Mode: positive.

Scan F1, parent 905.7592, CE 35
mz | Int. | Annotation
905.7599 | 1.000 | C59H101O6+ (precursor)
623.5021 | 0.052 | C41H67O4+
601.5182 | 0.029 | C39H69O4+
133.0862 | 0.023 | 
386.8517 | 0.019 | 
723.7150 | 0.019 | 
516.8231 | 0.017 | 
773.3912 | 0.017 | 
379.8946 | 0.017 | 
177.1124 | 0.016 | 
95.0856 | 0.015 | C7H11+
204.9811 | 0.014 | 
93.0700 | 0.011 | C7H9+
137.9216 | 0.011 | 
ID: Best ion formula, uncertain: C59H101O6+. This scan alone may not settle the call. The spectrum may be mixed. Retention time: 12.7 min.

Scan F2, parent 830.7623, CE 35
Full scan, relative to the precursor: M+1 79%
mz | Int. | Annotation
573.4893 | 1.000 | C37H65O4+
547.4734 | 0.402 | C35H63O4+
95.0856 | 0.085 | C7H11+
121.1014 | 0.073 | 
545.4562 | 0.072 | C35H61O4+
575.5011 | 0.058 | 
479.7665 | 0.053 | 
309.2336 | 0.051 | 
135.1169 | 0.045 | 
777.0667 | 0.044 | 
220.2487 | 0.043 | 
109.1012 | 0.036 | 
158.1521 | 0.034 | 
93.0700 | 0.031 | 
ID: Best ion formula, uncertain: C53H100NO5+. Retention time: 12.6 min.

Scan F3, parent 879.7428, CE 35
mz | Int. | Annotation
879.7430 | 1.000 | C55H100NaO6+ (precursor)
133.0859 | 0.050 | 
599.5026 | 0.030 | 
177.1124 | 0.028 | 
623.5030 | 0.020 | C39H68NaO4+
577.5161 | 0.020 | C35H70NaO4+
597.4862 | 0.020 | 
601.5223 | 0.017 | 
575.5054 | 0.015 | C37H67O4+
95.0856 | 0.012 | C7H11+
131.0706 | 0.011 | C6H11O3+
340.7338 | 0.010 | 
862.6129 | 0.010 | 
117.0910 | 0.010 | C6H13O2+
350.8958 | 0.009 | 
634.3940 | 0.009 | 
221.1385 | 0.009 | 
252.7827 | 0.008 | 
ID: Ion C55H100NaO6+, likely [M+Na]+ of C55H100O6; structure open. This scan alone may not settle the call. The spectrum may be mixed. Retention time: 12.6 min.

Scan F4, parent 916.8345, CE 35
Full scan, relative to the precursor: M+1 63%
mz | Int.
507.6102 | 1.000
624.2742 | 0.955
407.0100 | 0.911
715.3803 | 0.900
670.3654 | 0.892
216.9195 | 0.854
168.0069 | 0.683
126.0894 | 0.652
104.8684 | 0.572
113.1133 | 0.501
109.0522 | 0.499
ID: Best ion formula, uncertain: C58H110NO6+. Much of the strong signal is not assigned to this ion. Retention time: 12.6 min.

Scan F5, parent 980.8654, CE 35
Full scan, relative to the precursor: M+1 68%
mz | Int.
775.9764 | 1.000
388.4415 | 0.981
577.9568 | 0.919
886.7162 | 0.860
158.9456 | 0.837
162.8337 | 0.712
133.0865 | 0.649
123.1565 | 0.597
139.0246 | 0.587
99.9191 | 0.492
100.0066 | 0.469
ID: Best ion formula, uncertain: C63H114NO6+. Much of the strong signal is not assigned to this ion. Retention time: 12.7 min.

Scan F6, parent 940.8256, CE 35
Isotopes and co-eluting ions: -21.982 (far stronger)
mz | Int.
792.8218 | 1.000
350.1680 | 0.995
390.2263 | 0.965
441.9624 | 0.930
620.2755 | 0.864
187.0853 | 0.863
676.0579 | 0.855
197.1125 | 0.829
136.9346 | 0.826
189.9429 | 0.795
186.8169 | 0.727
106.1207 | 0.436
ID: Best ion formula, uncertain: C60H108NO6+. The selected precursor is its M+2 isotope peak. Retention time: 12.7 min.

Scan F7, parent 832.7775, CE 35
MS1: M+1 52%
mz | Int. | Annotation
133.0861 | 1.000 | 
89.0597 | 0.873 | 
549.4883 | 0.697 | C35H65O4+
535.4736 | 0.688 | C34H63O4+
561.4899 | 0.662 | C36H65O4+
177.1128 | 0.517 | 
536.5156 | 0.440 | 
562.5286 | 0.401 | 
563.4985 | 0.390 | 
95.0857 | 0.328 | C7H11+
817.5886 | 0.302 | 
539.1399 | 0.291 | 
589.5239 | 0.286 | 
97.1013 | 0.256 | C7H13+
716.5887 | 0.255 | 
227.2012 | 0.244 | C14H27O2+
109.1014 | 0.244 | C8H13+
436.1454 | 0.232 | 
ID: Best ion formula, uncertain: C53H102NO5+. Retention time: 12.7 min.

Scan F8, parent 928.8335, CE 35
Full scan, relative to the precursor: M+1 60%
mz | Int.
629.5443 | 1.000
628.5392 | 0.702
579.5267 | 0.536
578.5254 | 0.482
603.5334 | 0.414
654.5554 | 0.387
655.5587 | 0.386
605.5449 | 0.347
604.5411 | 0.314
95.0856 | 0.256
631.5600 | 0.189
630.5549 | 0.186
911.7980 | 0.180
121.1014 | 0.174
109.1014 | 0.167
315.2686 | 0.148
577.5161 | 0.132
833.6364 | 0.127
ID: The ion is C59H110NO6+. Retention time: 12.6 min.

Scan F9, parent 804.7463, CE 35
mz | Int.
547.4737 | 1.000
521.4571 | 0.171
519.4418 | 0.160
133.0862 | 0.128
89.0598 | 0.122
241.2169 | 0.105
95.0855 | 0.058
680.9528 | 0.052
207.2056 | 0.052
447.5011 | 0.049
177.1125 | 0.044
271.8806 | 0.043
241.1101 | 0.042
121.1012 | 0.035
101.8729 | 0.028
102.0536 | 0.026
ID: Fragments with one fitting formula: 133.0862 C6H13O3+, 95.0855 C7H11+, 89.0598 C4H9O2+. No formula scored well. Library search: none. The spectrum may be mixed. Retention time: 12.6 min.

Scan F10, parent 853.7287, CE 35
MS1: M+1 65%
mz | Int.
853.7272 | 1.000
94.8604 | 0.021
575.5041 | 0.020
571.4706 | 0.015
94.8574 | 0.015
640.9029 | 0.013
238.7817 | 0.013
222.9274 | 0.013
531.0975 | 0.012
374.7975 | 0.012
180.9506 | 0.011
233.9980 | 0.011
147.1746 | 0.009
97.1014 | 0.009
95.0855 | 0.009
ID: Best ion formula, uncertain: C53H98NaO6+. This scan alone may not settle the call. Retention time: 12.6 min.

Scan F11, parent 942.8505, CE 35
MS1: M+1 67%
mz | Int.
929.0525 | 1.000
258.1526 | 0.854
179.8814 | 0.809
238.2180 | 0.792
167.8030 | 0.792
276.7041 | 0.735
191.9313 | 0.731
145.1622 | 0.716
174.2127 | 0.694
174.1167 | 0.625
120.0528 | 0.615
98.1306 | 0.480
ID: Best ion formula, uncertain: C60H112NO6+. Much of the strong signal is not assigned to this ion. Retention time: 12.7 min.

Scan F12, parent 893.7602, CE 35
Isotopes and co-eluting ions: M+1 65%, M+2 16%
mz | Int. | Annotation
893.7585 | 1.000 | C56H102NaO6+ (precursor)
611.5027 | 0.035 | 
589.5206 | 0.034 | C38H69O4+
95.0854 | 0.013 | C7H11+
623.5015 | 0.012 | C39H68NaO4+
613.5190 | 0.011 | 
109.1012 | 0.009 | C8H13+
591.5353 | 0.008 | C38H71O4+
625.5186 | 0.007 | 
601.5180 | 0.007 | 
603.5342 | 0.007 | 
121.1012 | 0.006 | 
265.2529 | 0.006 | C18H33O+
578.5227 | 0.005 | 
ID: Best ion formula, uncertain: C56H102NaO6+. Retention time: 12.6 min.

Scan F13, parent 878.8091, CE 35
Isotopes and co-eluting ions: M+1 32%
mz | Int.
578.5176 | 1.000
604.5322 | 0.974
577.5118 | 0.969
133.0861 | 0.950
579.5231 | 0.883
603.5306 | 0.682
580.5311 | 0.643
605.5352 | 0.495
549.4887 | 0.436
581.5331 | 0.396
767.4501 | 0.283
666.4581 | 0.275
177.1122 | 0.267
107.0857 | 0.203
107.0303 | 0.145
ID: Best ion formula, uncertain: C55H106NO6+. The selected precursor is its M+2 isotope peak. Retention time: 12.6 min.

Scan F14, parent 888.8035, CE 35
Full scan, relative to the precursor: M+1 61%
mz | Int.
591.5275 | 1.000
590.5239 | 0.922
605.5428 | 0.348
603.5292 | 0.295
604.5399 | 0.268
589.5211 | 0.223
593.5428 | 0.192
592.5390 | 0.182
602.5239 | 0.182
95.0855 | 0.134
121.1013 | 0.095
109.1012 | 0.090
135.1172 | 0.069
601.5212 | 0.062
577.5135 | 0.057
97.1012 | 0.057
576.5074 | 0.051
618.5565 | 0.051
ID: The ion is C56H106NO6+. Retention time: 12.6 min.

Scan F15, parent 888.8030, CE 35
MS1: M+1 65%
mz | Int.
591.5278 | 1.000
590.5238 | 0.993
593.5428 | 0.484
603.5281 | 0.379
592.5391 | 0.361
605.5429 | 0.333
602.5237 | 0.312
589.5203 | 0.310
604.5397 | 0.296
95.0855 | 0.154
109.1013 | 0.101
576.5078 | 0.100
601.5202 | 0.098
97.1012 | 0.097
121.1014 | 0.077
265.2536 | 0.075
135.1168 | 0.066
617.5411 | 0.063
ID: The ion is C56H106NO6+. Retention time: 12.7 min.

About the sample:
Sample origin: Homo sapiens
Mass spectrometer: Obitrap ID-X Tribrid
Material: tibial bone
Decomposition stage: Fresh
Time: 2-10 days (fresh, pre-placement)
Method: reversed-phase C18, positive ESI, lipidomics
Clinical group: deceased body donor
Project: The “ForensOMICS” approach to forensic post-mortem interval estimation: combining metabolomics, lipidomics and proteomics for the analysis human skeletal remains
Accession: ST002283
